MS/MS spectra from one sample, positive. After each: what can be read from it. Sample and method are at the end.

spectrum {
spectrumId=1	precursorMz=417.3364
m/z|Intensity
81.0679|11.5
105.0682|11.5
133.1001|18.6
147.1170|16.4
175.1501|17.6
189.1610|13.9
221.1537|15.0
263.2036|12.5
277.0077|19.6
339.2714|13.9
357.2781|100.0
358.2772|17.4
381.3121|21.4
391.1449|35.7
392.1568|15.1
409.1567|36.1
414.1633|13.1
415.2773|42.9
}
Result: Ion formula C27H45O3+; adduct and structure open. Much of the strong signal is not assigned to this ion. RT = 3.8 min

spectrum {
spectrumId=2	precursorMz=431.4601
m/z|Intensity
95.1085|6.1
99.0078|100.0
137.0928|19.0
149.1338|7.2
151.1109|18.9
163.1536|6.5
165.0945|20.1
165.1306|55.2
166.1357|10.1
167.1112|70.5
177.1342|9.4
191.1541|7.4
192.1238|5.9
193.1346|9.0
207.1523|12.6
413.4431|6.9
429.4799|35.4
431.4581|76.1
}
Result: By mass alone: 151.1109 C10H15O+, 99.0078 C4H3O3+. No formula scored well. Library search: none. RT = 8.6 min

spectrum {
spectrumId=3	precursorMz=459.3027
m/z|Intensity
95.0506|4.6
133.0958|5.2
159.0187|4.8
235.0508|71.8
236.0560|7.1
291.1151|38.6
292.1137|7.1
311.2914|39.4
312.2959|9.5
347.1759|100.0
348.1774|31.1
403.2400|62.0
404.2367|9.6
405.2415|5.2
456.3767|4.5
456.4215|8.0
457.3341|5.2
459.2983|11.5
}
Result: By mass alone: 133.0958 C5H13N2O2+. Formula candidates: C23H49NaO3PS+ 0.13. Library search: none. RT = 7.8 min

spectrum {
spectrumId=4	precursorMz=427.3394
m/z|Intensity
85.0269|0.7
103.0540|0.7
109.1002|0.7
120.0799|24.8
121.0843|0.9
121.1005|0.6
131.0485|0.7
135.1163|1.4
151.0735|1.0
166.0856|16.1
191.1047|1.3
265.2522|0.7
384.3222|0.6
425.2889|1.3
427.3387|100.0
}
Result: By mass alone: 135.1163 C10H15+, 120.0799 C8H10N+. No formula scored well. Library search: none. RT = 6.8 min

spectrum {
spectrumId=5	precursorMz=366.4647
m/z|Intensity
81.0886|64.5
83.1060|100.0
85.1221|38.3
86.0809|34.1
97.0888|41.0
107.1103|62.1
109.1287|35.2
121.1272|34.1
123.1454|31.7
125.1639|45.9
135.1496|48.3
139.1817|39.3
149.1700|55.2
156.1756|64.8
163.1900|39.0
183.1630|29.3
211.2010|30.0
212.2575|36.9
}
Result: No formula scored well. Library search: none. RT = 8.4 min

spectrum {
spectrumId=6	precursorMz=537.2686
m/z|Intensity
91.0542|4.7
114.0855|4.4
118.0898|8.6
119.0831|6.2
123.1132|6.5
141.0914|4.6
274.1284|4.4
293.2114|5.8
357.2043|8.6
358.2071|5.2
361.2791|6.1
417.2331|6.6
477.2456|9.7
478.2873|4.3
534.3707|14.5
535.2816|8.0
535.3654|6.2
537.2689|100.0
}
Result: Losses from the precursor: C2H4O2 to 477.2456, C6H12O6 to 357.2043. By mass alone: 91.0542 C7H7+. No formula scored well. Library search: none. RT = 4.6 min

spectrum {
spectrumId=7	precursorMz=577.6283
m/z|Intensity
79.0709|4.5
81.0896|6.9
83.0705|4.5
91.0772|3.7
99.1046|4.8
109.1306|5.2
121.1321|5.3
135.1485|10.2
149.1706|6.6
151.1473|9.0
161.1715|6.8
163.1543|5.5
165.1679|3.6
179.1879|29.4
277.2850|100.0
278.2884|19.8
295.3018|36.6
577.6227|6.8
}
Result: By mass alone: 163.1543 C6H19N4O+, 151.1473 C11H19+. No formula scored well. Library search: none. RT = 8.5 min

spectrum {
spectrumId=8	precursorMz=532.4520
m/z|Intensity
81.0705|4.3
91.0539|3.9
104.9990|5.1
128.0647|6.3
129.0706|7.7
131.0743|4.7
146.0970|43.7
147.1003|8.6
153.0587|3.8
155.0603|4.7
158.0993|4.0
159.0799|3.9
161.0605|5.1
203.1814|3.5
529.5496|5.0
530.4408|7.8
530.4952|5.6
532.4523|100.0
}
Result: By mass alone: 91.0539 C7H7+. No formula scored well. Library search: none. RT = 9.3 min

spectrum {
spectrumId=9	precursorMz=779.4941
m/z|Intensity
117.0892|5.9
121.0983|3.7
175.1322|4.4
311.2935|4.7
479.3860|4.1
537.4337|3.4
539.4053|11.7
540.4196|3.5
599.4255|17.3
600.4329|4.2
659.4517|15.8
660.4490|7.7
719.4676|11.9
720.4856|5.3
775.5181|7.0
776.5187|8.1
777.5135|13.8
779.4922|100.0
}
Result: Tentative composition C43H71O12+. RT = 7.5 min

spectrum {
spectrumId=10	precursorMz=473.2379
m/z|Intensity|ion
79.0543|5.0|C6H7+
81.0691|5.4|C6H9+
91.0534|4.5|C7H7+
95.0849|4.5|C7H11+
107.0836|13.2|
117.0691|11.7|C9H9+
119.0872|9.5|
131.0858|16.7|C10H11+
132.0913|4.2|
135.1197|5.0|
145.0989|14.8|
149.0938|8.2|
173.1315|100.0|C13H17+
174.1353|7.8|
429.1420|4.5|
470.3263|5.7|
471.2417|4.2|
471.3228|7.0|
}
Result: Ion formula C23H37O10+; adduct and structure open. A better scan would help confirm this. Confidence 0.94. RT = 3.8 min

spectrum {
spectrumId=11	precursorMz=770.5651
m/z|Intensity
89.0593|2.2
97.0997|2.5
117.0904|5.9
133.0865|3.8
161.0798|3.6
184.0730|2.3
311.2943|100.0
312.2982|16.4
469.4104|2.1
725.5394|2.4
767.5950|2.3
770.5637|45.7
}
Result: Tentative composition C39H80NO13+. RT = 7.6 min

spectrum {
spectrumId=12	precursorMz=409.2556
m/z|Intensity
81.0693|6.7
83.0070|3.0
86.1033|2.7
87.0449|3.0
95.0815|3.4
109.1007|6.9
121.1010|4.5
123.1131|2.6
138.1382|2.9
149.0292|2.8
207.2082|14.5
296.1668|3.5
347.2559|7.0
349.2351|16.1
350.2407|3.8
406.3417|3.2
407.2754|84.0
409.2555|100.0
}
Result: Tentative composition C21H38NaO6+. A better scan would help confirm this. RT = 6.0 min

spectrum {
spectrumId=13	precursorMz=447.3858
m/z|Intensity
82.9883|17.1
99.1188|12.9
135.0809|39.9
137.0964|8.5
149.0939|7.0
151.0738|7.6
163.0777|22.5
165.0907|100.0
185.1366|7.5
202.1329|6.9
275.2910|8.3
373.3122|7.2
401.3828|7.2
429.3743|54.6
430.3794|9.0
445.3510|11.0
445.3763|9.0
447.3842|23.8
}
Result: Losses from the precursor: H2O to 429.3743. By mass alone: 165.0907 C10H13O2+. No formula scored well. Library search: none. RT = 9.0 min

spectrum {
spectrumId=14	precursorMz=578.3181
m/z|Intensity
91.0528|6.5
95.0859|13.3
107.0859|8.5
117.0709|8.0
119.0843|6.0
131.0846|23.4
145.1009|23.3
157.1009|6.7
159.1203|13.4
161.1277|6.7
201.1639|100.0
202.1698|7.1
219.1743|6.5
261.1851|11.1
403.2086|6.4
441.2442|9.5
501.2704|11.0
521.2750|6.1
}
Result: By mass alone: 161.1277 C7H17N2O2+, 157.1009 C12H13+, 145.1009 C11H13+, 131.0846 C10H11+. No formula scored well. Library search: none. RT = 4.4 min

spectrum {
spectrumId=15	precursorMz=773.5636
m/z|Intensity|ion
85.1017|10.5|C6H13+
87.0425|17.8|
89.0589|90.1|C4H9O2+
117.0911|13.2|C6H13O2+
133.0851|100.0|C6H13O3+
134.0906|9.5|
161.1173|9.0|C8H17O3+
177.1116|59.7|C8H17O4+
183.2099|13.1|C13H27+
221.1403|12.6|
227.2361|10.0|C15H31O+
255.2322|78.2|
256.2343|11.5|
265.1650|9.7|
271.2623|22.8|C17H35O2+
315.2912|20.3|
757.5288|9.4|C38H77O14+ loss of CH4
773.5700|17.6|
}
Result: Likely formula C39H80O14 ([M+H]+, ion C39H81O14+). Confidence 0.73. RT = 5.8 min.
Structure candidates for C39H80O14 [M+H]+, most likely first: 38% CCCCCCCCCCCCCOCCOCCOCCOCCOCCOCCOCCOCCOCCOCCOCCOCCOCCO | 62% not listed

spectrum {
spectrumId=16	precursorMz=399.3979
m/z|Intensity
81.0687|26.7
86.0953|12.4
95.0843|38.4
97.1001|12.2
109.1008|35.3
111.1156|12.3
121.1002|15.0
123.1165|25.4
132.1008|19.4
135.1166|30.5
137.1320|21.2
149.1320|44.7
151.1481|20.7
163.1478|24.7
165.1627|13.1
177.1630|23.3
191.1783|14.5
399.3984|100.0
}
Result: By mass alone: 165.1627 C12H21+, 163.1478 C12H19+, 149.1320 C11H17+, 137.1320 C10H17+, 135.1166 C10H15+, 123.1165 C9H15+, 121.1002 C9H13+, 109.1008 C8H13+, 97.1001 C7H13+. No formula scored well. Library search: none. RT = 6.8 min

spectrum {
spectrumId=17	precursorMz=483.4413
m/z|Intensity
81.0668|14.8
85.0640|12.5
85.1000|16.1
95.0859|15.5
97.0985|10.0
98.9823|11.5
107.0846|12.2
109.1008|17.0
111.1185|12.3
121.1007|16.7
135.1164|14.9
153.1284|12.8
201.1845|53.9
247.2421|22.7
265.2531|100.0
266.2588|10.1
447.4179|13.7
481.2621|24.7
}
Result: Tentative composition C30H59O4+. A better scan would help confirm this. RT = 9.1 min

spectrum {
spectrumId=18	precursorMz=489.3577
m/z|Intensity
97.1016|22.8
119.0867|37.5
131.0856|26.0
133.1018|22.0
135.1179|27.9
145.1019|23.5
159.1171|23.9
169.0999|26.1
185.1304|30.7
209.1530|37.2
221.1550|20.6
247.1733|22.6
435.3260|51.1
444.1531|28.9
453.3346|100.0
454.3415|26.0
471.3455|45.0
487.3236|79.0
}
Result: Ion formula C30H49O5+; adduct and structure open. RT = 4.0 min

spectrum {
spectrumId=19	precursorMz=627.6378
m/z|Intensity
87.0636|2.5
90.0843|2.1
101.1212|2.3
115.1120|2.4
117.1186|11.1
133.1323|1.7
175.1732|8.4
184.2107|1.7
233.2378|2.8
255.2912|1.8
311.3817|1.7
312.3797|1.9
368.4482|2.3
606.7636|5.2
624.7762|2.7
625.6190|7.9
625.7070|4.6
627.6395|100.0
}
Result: By mass alone: 133.1323 C6H17N2O+. No formula scored well. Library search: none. RT = 8.6 min

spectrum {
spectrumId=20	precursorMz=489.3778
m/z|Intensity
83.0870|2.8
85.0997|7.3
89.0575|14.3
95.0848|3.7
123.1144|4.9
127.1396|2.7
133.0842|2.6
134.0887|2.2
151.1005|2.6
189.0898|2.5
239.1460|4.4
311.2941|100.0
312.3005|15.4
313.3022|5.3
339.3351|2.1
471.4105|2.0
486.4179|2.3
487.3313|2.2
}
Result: Formula candidates: C27H53O7+ 0.18. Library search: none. RT = 7.8 min

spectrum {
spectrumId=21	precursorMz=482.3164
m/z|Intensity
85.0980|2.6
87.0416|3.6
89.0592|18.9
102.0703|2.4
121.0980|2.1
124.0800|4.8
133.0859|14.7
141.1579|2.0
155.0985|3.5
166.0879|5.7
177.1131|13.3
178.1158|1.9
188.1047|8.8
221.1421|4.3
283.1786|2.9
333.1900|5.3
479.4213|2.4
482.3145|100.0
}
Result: By mass alone: 133.0859 C6H13O3+, 89.0592 C4H9O2+. No formula scored well. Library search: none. RT = 6.2 min

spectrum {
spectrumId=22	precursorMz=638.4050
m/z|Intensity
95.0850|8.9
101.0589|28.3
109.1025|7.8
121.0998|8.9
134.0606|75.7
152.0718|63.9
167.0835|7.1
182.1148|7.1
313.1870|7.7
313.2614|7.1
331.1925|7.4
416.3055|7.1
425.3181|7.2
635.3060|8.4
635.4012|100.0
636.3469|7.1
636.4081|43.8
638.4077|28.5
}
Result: Tentative composition C38H56NO7+. RT = 4.4 min

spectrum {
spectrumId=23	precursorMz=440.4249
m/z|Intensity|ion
81.0688|30.8|C6H9+
85.1002|26.2|C6H13+
95.0847|61.6|C7H11+
107.0858|21.3|C8H11+
109.1005|46.0|C8H13+
121.1001|23.6|C9H13+
123.1157|34.4|C9H15+
135.1162|30.7|C10H15+
137.1322|31.2|C10H17+
149.1314|56.5|C11H17+
163.1477|31.3|C12H19+
165.1597|18.2|
177.1643|36.6|
191.1774|21.9|
399.3975|100.0|C29H51+ loss of C2H3N
400.4030|28.1|
437.3209|26.9|
438.3274|78.7|
}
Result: Tentative composition C31H54N+. This ion alone may not settle the call. Confidence 0.90. RT = 6.9 min

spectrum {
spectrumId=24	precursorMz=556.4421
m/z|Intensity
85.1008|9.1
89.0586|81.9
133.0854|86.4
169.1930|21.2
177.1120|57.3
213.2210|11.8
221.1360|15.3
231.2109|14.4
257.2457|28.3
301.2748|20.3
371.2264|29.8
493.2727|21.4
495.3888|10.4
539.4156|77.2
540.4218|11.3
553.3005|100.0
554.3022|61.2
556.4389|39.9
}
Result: Ion formula C28H62NO9+; adduct and structure open. RT = 5.5 min

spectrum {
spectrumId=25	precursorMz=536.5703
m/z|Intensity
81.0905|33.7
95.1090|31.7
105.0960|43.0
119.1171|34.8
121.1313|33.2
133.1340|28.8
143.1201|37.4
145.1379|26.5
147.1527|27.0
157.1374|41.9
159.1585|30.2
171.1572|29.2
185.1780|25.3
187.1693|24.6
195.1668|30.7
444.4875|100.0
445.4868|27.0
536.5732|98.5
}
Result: By mass alone: 119.1171 C5H15N2O+. No formula scored well. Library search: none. RT = 8.3 min

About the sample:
Species: Homo sapiens
Mass spectrometer: maXis
Preparation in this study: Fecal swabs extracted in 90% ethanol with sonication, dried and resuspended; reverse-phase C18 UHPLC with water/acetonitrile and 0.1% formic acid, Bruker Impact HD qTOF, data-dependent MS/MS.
Sample: extract: 90% ethanol; material: feces (swab extract)
Study: AMG 500 09202016
